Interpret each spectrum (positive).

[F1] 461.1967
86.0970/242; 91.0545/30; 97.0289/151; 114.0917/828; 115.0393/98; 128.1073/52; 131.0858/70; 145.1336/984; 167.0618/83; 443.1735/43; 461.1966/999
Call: Fragments with one fitting formula: 145.1336 C7H17N2O+, 131.0858 C10H11+, 128.1073 C7H14NO+, 115.0393 C5H7O3+, 114.0917 C6H12NO+, 97.0289 C5H5O2+, 86.0970 C5H12N+. Often a marker: 86.0970 (leucine or isoleucine immonium); isomers are possible. Formula candidates: C16H33N2O13+ 0.22. RT 356 s.

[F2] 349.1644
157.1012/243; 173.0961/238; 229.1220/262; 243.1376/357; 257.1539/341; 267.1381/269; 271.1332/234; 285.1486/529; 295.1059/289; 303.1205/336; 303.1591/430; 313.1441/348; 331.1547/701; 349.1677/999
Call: Precursor loses H2O to 331.1547, 2 H2O to 313.1441, CH2O2 to 303.1591, CH2O2 + H2O to 285.1486. Formula candidates: C19H25O6+ 0.94. Top candidate: [M+H]+ of C19H24O6. Assuming C19H25O6+: fragment formulas: 331.1547 C19H23O5+, 313.1441 C19H21O4+, 303.1591 C18H23O4+, 285.1486 C18H21O3+, 271.1332 C17H19O3+, 267.1381 C18H19O2+, 257.1539 C17H21O2+, 229.1220 C15H17O2+, 173.0961 C12H13O+, 157.1012 C12H13+. RT 347 s.

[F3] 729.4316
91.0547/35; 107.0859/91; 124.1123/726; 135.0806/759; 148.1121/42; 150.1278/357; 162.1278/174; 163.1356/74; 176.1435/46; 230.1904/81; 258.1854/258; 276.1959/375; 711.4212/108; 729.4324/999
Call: Best ion formula, uncertain: C40H61N2O10+. RT 350 s.
Peak formulas, by exact mass: 729.4324: precursor; 276.1959: C17H26NO2+; 258.1854: C17H24NO+; 230.1904: C16H24N+; 176.1435: C12H18N+; 162.1278: C11H16N+; 150.1278: C10H16N+; 148.1121: C10H14N+; 135.0806: C9H11O+; 124.1123: C8H14N+; 107.0859: C8H11+; 91.0547: C7H7+

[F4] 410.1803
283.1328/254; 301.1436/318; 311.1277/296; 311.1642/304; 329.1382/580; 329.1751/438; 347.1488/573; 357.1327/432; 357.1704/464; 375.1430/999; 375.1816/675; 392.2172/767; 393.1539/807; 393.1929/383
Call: The ion is C20H28NO8+. RT 362 s.

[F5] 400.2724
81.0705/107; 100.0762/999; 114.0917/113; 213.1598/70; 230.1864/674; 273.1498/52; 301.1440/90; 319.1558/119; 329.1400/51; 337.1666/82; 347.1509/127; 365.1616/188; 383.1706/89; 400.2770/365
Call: Fragments with one fitting formula: 114.0917 C6H12NO+, 100.0762 C5H10NO+, 81.0705 C6H9+. RT 356 s.

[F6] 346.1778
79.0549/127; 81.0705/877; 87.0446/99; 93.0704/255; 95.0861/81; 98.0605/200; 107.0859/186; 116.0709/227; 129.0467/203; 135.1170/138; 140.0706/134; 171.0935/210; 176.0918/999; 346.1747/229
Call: Fragments with one fitting formula: 140.0706 C7H10NO2+, 135.1170 C10H15+, 116.0709 C5H10NO2+, 107.0859 C8H11+, 98.0605 C5H8NO+, 95.0861 C7H11+, 93.0704 C7H9+, 87.0446 C4H7O2+, 81.0705 C6H9+, 79.0549 C6H7+. RT 369 s.

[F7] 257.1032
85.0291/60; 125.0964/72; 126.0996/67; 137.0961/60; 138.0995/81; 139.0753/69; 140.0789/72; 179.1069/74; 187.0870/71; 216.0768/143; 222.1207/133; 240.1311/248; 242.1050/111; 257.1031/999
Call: Best ion formula, uncertain: C13H13N4O2+. This spectrum alone may not be enough to confirm it. RT 366 s.

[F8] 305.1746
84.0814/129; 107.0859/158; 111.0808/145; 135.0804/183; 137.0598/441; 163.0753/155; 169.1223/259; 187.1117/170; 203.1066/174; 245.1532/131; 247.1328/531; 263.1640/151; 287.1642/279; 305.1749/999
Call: Precursor loses H2O to 287.1642, C2H2O to 263.1640, C2H4O2 to 245.1532. Fragments with one fitting formula: 169.1223 C10H17O2+, 135.0804 C9H11O+, 111.0808 C7H11O+, 107.0859 C8H11+, 84.0814 C5H10N+. Often a marker: 84.0814 (lysine or pipecolate immonium); isomers are possible. RT 370 s.

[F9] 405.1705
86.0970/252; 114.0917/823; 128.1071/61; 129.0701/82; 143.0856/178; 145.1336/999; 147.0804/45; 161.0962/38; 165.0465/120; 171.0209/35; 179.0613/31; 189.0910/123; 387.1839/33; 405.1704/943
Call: Fragments with one fitting formula: 145.1336 C7H17N2O+, 143.0856 C11H11+, 129.0701 C10H9+, 128.1071 C7H14NO+, 114.0917 C6H12NO+, 86.0970 C5H12N+. Often a marker: 86.0970 (leucine or isoleucine immonium); isomers are possible. RT 369 s.

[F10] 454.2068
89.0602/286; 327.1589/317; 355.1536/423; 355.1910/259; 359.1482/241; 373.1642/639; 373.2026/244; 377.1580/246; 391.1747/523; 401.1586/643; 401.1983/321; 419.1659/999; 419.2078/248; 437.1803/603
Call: Likely formula C22H28O9 ([M+NH4]+, ion C22H32NO9+). RT 368 s.

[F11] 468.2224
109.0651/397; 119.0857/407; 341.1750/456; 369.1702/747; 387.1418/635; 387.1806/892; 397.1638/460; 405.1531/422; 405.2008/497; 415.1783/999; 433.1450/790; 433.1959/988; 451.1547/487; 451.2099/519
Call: The ion is C23H34NO9+. RT 345 s.
Peak formulas, by exact mass: 405.2008: C18H31NO9+•; 387.1806: C22H27O6+ (CH7NO3 lost); 369.1702: C22H25O5+ (CH9NO4 lost); 341.1750: C21H25O4+ (C2H9NO5 lost); 119.0857: C9H11+; 109.0651: C7H9O+

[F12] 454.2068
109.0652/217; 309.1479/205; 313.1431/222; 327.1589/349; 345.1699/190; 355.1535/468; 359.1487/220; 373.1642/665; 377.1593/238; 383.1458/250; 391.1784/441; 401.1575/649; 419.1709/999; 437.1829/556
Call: Likely formula C22H28O9 ([M+NH4]+, ion C22H32NO9+). RT 342 s.

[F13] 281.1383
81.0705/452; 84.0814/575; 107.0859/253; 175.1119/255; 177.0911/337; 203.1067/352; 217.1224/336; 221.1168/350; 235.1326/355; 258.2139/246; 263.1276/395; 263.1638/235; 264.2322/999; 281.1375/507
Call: Precursor loses H2O to 263.1276, CH2O2 to 235.1326, C2H4O2 to 221.1168, CH2O2 + H2O to 217.1224. Fragments with one fitting formula: 107.0859 C8H11+, 84.0814 C5H10N+, 81.0705 C6H9+. Often a marker: 84.0814 (lysine or pipecolate immonium); isomers are possible. RT 355 s.

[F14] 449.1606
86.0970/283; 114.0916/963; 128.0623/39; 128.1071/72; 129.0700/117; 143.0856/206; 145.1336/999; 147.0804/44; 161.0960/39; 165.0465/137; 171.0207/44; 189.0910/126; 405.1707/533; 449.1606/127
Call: Best ion formula, uncertain: C20H31Cl2N2O5+. RT 365 s.
Peak formulas, by exact mass: 449.1606: precursor; 405.1707: C19H31Cl2N2O3+ (CO2 lost); 189.0910: C12H13O2+; 171.0207: C8H8ClO2+; 165.0465: C10H10Cl+; 147.0804: C10H11O+; 145.1336: C7H17N2O+; 143.0856: C11H11+; 129.0700: C10H9+; 128.1071: C7H14NO+; 114.0916: C6H12NO+; 86.0970: C5H12N+

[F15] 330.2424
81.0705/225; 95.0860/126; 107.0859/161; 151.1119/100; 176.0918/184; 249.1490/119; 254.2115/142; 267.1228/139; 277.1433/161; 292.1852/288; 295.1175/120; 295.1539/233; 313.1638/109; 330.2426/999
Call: Fragments with one fitting formula: 151.1119 C10H15O+, 107.0859 C8H11+, 95.0860 C7H11+, 81.0705 C6H9+. RT 354 s.

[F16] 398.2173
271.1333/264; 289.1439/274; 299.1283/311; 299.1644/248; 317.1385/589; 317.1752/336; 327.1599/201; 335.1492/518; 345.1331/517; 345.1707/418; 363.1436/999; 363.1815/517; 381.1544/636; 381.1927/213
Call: Likely formula C20H28O7 ([M+NH4]+, ion C20H32NO7+). RT 352 s.
Peak formulas, by exact mass: 381.1927: C20H29O7+ (NH3 lost); 363.1815: C20H27O6+ (H2O + NH3 lost); 345.1707: C20H25O5+ (2 H2O + NH3 lost); 335.1492: C18H23O6+ (C2H9NO lost); 327.1599: C20H23O4+ (H9NO3 lost); 317.1752: C19H25O4+ (CH7NO3 lost); 317.1385: C18H21O5+ (C2H11NO2 lost); 299.1644: C19H23O3+ (CH9NO4 lost); 299.1283: C18H19O4+ (C2H13NO3 lost); 289.1439: C17H21O4+ (C3H11NO3 lost); 271.1333: C17H19O3+ (C3H13NO4 lost)

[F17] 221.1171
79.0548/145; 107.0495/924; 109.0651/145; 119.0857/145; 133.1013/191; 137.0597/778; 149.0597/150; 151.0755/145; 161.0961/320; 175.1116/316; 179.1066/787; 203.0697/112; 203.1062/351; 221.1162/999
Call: Precursor loses H2O to 203.1062, C2H2O to 179.1066, CH2O2 to 175.1116, C2H4O2 to 161.0961. Fragments with one fitting formula: 161.0961 C11H13O+, 119.0857 C9H11+, 109.0651 C7H9O+, 107.0495 C7H7O+, 79.0548 C6H7+. RT 345 s.

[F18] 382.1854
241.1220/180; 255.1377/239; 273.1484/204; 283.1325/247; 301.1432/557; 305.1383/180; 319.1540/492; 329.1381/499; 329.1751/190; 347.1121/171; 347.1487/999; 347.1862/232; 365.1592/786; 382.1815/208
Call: Likely formula C19H24O7 ([M+NH4]+, ion C19H28NO7+). RT 345 s.

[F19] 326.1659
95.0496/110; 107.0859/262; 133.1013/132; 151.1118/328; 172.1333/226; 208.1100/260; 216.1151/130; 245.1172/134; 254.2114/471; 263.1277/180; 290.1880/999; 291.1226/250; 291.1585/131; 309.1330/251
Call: Fragments with one fitting formula: 107.0859 C8H11+, 95.0496 C6H7O+. RT 355 s.

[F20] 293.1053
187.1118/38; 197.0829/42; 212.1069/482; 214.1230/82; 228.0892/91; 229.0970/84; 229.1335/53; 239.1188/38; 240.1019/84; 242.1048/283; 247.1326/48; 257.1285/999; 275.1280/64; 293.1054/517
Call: Likely formula C15H17ClN2O2 ([M+H]+, ion C15H18ClN2O2+). RT 358 s.
Peak formulas, by exact mass: 293.1054: precursor; 257.1285: C15H17N2O2+ (HCl lost); 229.1335: C14H17N2O+ (CHClO lost); 229.0970: C13H13N2O2+ (C2H5Cl lost); 214.1230: C14H16NO+ (CH2ClNO lost); 212.1069: C14H14NO+ (CH4ClNO lost)

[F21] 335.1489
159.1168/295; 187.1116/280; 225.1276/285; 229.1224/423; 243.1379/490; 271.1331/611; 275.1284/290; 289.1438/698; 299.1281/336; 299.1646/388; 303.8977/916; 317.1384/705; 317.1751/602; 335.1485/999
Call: The ion is C18H23O6+. RT 369 s.
Peak formulas, by exact mass: 335.1485: precursor; 317.1384: C18H21O5+ (H2O lost); 299.1281: C18H19O4+ (2 H2O lost); 289.1438: C17H21O4+ (CH2O2 lost); 275.1284: C16H19O4+ (C2H4O2 lost); 271.1331: C17H19O3+ (CH2O2 + H2O lost); 243.1379: C16H19O2+ (C2H4O4 lost); 229.1224: C15H17O2+ (C3H6O4 lost); 225.1276: C16H17O+ (C2H6O5 lost); 187.1116: C13H15O+ (C5H8O5 lost); 159.1168: C12H15+ (C6H8O6 lost)

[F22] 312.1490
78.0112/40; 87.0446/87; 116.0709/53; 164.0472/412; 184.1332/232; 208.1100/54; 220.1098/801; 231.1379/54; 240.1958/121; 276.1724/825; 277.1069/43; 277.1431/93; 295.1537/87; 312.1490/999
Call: Precursor loses HCl to 276.1724. Fragments with one fitting formula: 116.0709 C5H10NO2+, 87.0446 C4H7O2+. RT 360 s.

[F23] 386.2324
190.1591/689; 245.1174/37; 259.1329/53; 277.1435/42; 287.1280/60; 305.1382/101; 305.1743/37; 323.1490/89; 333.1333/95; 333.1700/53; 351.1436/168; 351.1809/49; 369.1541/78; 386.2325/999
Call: Formula candidates: C23H32NO4+ 0.48. RT 347 s.

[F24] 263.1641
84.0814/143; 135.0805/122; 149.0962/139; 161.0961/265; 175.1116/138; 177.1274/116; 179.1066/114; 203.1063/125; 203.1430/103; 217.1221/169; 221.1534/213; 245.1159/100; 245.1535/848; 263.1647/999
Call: Precursor loses H2O to 245.1535, C2H2O to 221.1534, C2H6O to 217.1221, C2H4O2 to 203.1430. Fragments with one fitting formula: 161.0961 C11H13O+, 149.0962 C10H13O+, 135.0805 C9H11O+, 84.0814 C5H10N+. Often a marker: 84.0814 (lysine or pipecolate immonium); isomers are possible. RT 350 s.

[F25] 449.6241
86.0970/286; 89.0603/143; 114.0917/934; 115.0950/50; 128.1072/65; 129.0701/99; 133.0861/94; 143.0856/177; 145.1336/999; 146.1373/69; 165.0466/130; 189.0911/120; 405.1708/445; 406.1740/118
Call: Fragments with one fitting formula: 145.1336 C7H17N2O+, 143.0856 C11H11+, 129.0701 C10H9+, 128.1072 C7H14NO+, 114.0917 C6H12NO+, 89.0603 C4H9O2+, 86.0970 C5H12N+. Often a marker: 86.0970 (leucine or isoleucine immonium); isomers are possible. RT 364 s.

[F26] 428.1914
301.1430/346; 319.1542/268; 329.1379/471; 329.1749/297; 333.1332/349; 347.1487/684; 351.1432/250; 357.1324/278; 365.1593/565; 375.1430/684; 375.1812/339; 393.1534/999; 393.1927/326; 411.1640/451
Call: Likely formula C20H26O9 ([M+NH4]+, ion C20H30NO9+). RT 341 s.

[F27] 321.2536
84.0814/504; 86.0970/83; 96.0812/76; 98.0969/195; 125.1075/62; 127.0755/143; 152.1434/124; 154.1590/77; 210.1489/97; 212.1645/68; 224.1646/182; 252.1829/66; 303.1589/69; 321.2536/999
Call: Formula candidates: C19H33N2O2+ 0.60. Assuming C19H33N2O2+: fragment formulas: 224.1646 C13H22NO2+, 212.1645 C12H22NO2+, 210.1489 C12H20NO2+, 154.1590 C10H20N+, 152.1434 C10H18N+, 127.0755 C7H11O2+, 125.1075 C7H13N2+, 98.0969 C6H12N+, 96.0812 C6H10N+, 86.0970 C5H12N+, 84.0814 C5H10N+. RT 371 s.

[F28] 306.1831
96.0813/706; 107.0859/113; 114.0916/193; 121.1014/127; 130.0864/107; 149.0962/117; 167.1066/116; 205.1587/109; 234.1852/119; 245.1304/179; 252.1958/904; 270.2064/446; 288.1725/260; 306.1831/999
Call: Precursor loses H2O to 288.1725, HCl to 270.2064. Fragments with one fitting formula: 149.0962 C10H13O+, 130.0864 C6H12NO2+, 114.0916 C6H12NO+, 107.0859 C8H11+, 96.0813 C6H10N+. Formula candidates: C15H29ClNO3+ 0.12. RT 360 s.

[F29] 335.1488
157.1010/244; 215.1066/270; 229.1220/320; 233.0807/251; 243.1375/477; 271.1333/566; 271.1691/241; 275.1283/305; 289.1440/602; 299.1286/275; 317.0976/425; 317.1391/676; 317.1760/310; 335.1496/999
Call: Likely formula C18H22O6 ([M+H]+, ion C18H23O6+). RT 344 s.
Peak formulas, by exact mass: 335.1496: precursor; 317.1391: C18H21O5+ (H2O lost); 299.1286: C18H19O4+ (2 H2O lost); 289.1440: C17H21O4+ (CH2O2 lost); 275.1283: C16H19O4+ (C2H4O2 lost); 271.1333: C17H19O3+ (CH2O2 + H2O lost); 233.0807: C13H13O4+ (C5H10O2 lost); 229.1220: C15H17O2+ (C3H6O4 lost); 215.1066: C14H15O2+ (C4H8O4 lost); 157.1010: C12H13+ (C6H10O6 lost)

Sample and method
Source given for the study: environmental samples
Instrument: Q Exactive
Preparation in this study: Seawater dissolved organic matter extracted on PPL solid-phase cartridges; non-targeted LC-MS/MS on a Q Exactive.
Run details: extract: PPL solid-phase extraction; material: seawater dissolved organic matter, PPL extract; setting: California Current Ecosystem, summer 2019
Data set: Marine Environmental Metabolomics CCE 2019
